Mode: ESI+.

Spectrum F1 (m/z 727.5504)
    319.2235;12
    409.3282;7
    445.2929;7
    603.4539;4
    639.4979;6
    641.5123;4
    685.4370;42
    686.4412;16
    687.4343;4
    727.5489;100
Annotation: Tentative composition C43H76NaO7+. Retention 11.9 min.

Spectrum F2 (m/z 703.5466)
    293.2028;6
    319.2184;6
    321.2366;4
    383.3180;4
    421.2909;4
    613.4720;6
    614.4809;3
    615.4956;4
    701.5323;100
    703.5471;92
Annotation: Unassigned. Retention 11.9 min.

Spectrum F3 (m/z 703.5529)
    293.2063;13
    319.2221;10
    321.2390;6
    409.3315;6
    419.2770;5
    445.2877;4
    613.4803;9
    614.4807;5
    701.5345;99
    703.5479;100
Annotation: Formula candidates: C43H75O7+ (92% of fragment height). Retention 11.9 min.

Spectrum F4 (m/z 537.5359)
    281.2931;14 "C18H37N2+"
    282.2776;100 "C18H36NO+"
    283.2814;21
    284.2854;1
    299.3044;21 "C18H39N2O+"
    300.3075;4
    537.5358;3 "precursor"
Annotation: [M+H]+ of C34H68N2O2; a weak lead is N-[2-(hexadecanoylamino)ethyl]hexadecanamide, CCCCCCCCCCCCCCCC(=O)NCCNC(=O)CCCCCCCCCCCCCCC or something close to it. Class: Fatty Acyls. (p = 0.68). Retention 12.0 min.
Candidates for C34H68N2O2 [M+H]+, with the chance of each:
  N-[2-(hexadecanoylamino)ethyl]hexadecanamide, CCCCCCCCCCCCCCCC(=O)NCCNC(=O)CCCCCCCCCCCCCCC (68%)
  not listed (32%)

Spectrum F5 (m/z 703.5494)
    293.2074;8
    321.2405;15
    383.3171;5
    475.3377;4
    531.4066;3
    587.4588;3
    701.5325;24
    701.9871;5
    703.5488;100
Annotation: Tentative composition C41H76NaO7+. Retention 12.0 min.

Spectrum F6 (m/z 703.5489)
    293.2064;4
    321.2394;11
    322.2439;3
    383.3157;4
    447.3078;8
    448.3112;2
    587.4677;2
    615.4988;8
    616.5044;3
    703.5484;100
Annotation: Formula candidates: C43H75O7+ (92% of fragment height). Retention 12.2 min.

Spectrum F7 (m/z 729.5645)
    293.2051;5
    321.2414;7 "C20H33O3+"
    447.3088;8
    448.3154;2
    613.4891;3
    614.4918;2
    641.5140;2
    685.4431;2
    727.5488;6
    729.5637;100 "precursor"
Annotation: Tentative composition C43H78NaO7+. Retention 12.2 min.

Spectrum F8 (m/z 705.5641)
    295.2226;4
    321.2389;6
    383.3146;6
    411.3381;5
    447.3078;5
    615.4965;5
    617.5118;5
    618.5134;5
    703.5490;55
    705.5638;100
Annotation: Tentative composition C41H78NaO7+. This scan alone may not settle the call. Retention 12.3 min.

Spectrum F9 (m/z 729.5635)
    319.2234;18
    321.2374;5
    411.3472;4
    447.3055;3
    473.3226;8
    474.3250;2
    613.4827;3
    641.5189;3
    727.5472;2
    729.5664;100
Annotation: Formula candidates: C45H77O7+ (95% of fragment height). Retention 12.3 min.

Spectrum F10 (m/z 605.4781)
    155.1414;7 "C10H19O+"
    355.2855;6
    377.2585;5 "C21H38NaO4+"
    383.3142;10 "C23H43O4+"
    405.2991;6
    411.3433;17
    433.3279;6 "C25H46NaO4+"
    439.3743;5
    461.3542;5 "C27H50NaO4+"
    605.4758;100 "precursor"
Annotation: Tentative composition C35H66NaO6+. Retention 12.3 min.

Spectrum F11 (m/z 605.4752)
    127.1107;4 "C8H15O+"
    327.2495;7
    355.2816;6
    377.2651;6 "C21H38NaO4+"
    383.3115;7
    411.3456;6 "C25H47O4+"
    433.3267;5 "C25H46NaO4+"
    439.3799;8
    461.3604;4 "C27H50NaO4+"
    605.4760;100 "precursor"
Annotation: Ion formula C35H66NaO6+; adduct and structure open. Class: Glycerolipids. (p = 0.97). Retention 12.3 min.

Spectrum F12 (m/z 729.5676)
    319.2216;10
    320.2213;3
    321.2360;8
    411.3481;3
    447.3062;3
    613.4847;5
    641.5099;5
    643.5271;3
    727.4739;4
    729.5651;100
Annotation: Tentative composition C43H78NaO7+. Retention 12.3 min.

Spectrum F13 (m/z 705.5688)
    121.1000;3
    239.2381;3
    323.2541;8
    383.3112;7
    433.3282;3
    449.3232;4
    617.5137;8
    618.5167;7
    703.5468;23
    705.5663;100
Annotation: Formula candidates: C43H77O7+ (90% of fragment height). Retention 12.4 min.

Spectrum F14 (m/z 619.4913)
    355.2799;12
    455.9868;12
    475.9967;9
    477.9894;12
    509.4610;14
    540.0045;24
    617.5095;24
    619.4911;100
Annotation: Ion formula C36H68NaO6+; adduct and structure open. Retention 12.7 min.

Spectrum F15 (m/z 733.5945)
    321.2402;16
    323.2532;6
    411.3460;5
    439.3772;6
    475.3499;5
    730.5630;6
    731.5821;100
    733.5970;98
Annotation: Formula candidates: C45H81O7+ (91% of fragment height). The first would be C45H80O7 as [M+H]+. Under C45H81O7+: main product ions: 439.3772 C27H51O4+, 411.3460 C25H47O4+, 323.2532 C20H35O3+, 321.2402 C20H33O3+. Retention 12.9 min.

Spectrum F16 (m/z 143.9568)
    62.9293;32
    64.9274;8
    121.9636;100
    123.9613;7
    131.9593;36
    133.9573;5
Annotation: Likely inorganic or metal-containing ion. (p = 0.80). Retention 12.9 min.

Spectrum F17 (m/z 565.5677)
    281.2929;14 "C18H37N2+"
    282.2776;93 "C18H36NO+"
    283.2823;20
    299.3042;24 "C18H39N2O+"
    309.3248;15 "C20H41N2+"
    310.3095;100 "C20H40NO+"
    311.3126;27
    327.3346;28 "C20H43N2O+"
    328.3385;6
    565.5674;9 "precursor"
Annotation: [M+H]+ of C36H72N2O2; a weak lead is N-[2-(hexadecanoylamino)ethyl]octadecanamide, CCCCCCCCCCCCCCCCCC(=O)NCCNC(=O)CCCCCCCCCCCCCCC or something close to it. Class: Fatty Acyls. (p = 0.63). Retention 13.1 min.
Candidates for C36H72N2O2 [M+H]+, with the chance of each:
  N-[2-(hexadecanoylamino)ethyl]octadecanamide, CCCCCCCCCCCCCCCCCC(=O)NCCNC(=O)CCCCCCCCCCCCCCC (63%)
  not listed (37%)

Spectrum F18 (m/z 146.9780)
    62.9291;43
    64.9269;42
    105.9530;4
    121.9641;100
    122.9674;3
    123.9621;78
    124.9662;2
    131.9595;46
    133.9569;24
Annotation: Likely inorganic or metal-containing ion. (p = 0.80). Retention 13.1 min.

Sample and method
Source given for the study: food metagenome
Instrument: maXis
Study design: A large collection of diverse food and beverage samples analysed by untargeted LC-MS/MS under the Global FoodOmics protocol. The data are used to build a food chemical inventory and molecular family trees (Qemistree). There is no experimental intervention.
Method: dilution 1x
Material: Milk 2% Reduced Fat
Study: GFOP - subsets - Qemistree
